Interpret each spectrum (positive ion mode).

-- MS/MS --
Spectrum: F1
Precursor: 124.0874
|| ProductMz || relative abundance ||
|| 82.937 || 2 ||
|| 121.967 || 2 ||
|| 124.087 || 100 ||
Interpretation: Ion formula probably C6H10N3+. A better scan would help confirm this. tR 659 s.

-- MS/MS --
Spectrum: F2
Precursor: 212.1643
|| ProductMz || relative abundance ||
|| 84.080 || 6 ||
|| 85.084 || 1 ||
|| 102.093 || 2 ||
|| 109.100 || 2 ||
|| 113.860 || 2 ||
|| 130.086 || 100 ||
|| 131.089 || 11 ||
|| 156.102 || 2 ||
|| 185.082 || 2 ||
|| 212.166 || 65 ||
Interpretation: Ion C12H22NO2+, likely [M+H]+ of C12H21NO2; structure open. (p = 0.86). tR 661 s.
Candidates for C12H21NO2 [M+H]+, with the chance of each: cyclohexyl piperidine-2-carboxylate, O=C(OC1CCCCC1)C1CCCCN1 (0.19); 1-cyclohexylpiperidine-2-carboxylic acid, O=C(O)C1CCCCN1C1CCCCC1 (0.08); other (0.73)

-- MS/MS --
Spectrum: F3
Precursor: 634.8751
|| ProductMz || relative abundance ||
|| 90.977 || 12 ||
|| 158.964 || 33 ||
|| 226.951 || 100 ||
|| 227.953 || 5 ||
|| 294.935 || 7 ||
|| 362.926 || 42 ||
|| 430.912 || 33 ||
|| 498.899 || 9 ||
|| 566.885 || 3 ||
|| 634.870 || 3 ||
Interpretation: Reads as inorganic or metal-containing ion. (p = 0.80). tR 663 s.

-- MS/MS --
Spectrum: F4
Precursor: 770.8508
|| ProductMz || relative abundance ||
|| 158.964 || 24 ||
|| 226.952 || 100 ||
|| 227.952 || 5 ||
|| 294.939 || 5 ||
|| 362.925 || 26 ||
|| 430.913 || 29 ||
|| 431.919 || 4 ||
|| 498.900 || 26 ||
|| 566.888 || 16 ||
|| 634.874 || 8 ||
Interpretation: Reads as salt cluster ion (C11H7O18F6Na10+). (p = 0.90). tR 663 s.

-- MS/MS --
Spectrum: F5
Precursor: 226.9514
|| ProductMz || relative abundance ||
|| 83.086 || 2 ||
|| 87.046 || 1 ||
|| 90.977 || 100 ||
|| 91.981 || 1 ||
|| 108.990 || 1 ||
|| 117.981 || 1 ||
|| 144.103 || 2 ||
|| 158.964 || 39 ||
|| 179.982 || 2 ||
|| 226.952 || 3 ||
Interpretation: Reads as inorganic or metal-containing ion. (p = 0.80). tR 663 s.

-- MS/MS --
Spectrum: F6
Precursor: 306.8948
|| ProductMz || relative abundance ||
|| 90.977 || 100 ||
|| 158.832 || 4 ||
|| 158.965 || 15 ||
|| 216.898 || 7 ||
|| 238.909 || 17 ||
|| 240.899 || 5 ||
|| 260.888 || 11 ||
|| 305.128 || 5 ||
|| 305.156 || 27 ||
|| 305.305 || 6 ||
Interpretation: Reads as inorganic or metal-containing ion. (p = 0.80). tR 664 s.

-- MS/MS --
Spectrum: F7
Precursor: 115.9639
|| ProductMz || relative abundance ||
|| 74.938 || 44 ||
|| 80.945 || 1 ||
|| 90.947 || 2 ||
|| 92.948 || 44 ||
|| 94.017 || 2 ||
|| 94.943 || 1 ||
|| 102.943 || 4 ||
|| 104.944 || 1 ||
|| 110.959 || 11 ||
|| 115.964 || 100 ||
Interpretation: Reads as inorganic or metal-containing ion. (p = 0.80). tR 665 s.

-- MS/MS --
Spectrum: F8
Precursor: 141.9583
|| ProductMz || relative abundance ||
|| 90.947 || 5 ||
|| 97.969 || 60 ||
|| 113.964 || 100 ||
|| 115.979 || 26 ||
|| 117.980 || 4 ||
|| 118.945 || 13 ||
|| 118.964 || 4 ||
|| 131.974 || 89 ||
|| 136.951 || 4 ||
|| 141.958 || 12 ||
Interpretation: Reads as inorganic or metal-containing ion. (p = 0.80). tR 667 s.

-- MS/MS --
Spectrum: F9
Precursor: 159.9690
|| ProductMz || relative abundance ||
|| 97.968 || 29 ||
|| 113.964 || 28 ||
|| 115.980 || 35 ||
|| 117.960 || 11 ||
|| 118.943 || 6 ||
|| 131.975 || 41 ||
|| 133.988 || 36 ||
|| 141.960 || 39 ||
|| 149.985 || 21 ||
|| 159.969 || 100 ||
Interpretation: Reads as inorganic or metal-containing ion. (p = 0.80). tR 668 s.

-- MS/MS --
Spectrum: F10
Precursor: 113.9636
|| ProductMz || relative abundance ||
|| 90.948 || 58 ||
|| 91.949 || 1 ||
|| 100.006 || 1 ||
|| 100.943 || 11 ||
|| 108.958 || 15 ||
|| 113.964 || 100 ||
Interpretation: Reads as iron adduct ion (FeC2H4NO+). A better scan would help confirm this. (p = 0.94). tR 670 s.

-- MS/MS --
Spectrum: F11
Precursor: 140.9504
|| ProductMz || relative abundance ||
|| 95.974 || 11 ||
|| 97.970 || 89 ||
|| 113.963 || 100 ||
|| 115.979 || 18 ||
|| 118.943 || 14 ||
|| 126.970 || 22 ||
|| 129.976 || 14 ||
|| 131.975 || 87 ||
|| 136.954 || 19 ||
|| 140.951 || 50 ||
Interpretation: Reads as inorganic or metal-containing ion. (p = 0.80). tR 673 s.

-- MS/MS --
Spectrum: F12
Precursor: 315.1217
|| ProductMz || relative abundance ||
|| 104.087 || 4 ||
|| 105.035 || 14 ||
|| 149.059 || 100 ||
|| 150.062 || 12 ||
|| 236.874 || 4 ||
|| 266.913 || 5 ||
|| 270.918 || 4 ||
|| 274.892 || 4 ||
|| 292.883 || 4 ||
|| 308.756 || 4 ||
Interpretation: Ion formula probably C18H19O5+. A better scan would help confirm this. tR 674 s.

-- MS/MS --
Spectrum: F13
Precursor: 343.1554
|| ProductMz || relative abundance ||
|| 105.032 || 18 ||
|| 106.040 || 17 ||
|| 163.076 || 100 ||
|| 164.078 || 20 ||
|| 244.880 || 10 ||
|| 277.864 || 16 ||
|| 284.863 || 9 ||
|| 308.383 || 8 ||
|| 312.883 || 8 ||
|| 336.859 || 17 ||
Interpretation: [M+H]+ of C20H22O5; a weak lead is Di(propylene glycol) dibenzoate, CC(COCC(C)OC(=O)c1ccccc1)OC(=O)c1ccccc1 or something close to it. (p = 0.58). tR 674 s.
Candidates for C20H22O5 [M+H]+, with the chance of each: Di(propylene glycol) dibenzoate, CC(COCC(C)OC(=O)c1ccccc1)OC(=O)c1ccccc1 (0.32); other (0.68)

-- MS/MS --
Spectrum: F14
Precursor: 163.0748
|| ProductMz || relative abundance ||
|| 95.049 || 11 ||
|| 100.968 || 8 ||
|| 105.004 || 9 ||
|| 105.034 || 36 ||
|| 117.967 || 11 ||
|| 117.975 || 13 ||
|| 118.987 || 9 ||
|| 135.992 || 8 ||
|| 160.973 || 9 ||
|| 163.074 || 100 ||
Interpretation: Assigned ions: 105.034 C7H5O+, 95.049 C6H7O+. The ion is C10H11O2+. May be an in-source fragment. tR 678 s.

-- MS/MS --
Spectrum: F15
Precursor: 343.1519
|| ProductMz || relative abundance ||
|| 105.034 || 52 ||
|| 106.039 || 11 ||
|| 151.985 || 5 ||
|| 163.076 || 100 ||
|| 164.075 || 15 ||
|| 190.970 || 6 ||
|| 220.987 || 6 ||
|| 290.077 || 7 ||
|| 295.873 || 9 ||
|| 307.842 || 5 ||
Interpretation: [M+H]+ of C20H22O5; a weak lead is Di(propylene glycol) dibenzoate, CC(COCC(C)OC(=O)c1ccccc1)OC(=O)c1ccccc1 or something close to it. A better scan would help confirm this. (p = 0.70). tR 680 s.
Candidates for C20H22O5 [M+H]+, with the chance of each: Di(propylene glycol) dibenzoate, CC(COCC(C)OC(=O)c1ccccc1)OC(=O)c1ccccc1 (0.47); 2-(2-benzoyloxypropoxy)propyl benzoate, CC(COC(=O)c1ccccc1)OCC(C)OC(=O)c1ccccc1 (0.07); 3-(3-benzoyloxypropoxy)propyl benzoate, O=C(OCCCOCCCOC(=O)c1ccccc1)c1ccccc1 (0.05); other (0.41)

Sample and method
Species: Homo sapiens
Mass spectrometer: maXis
Preparation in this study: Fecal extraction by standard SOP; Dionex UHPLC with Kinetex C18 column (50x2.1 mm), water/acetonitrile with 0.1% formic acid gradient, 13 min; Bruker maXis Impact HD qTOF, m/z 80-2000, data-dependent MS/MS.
Sample: material: feces
Dataset: Danone fermentation study
Keywords: fecal, fermentation, fermented foods
MassIVE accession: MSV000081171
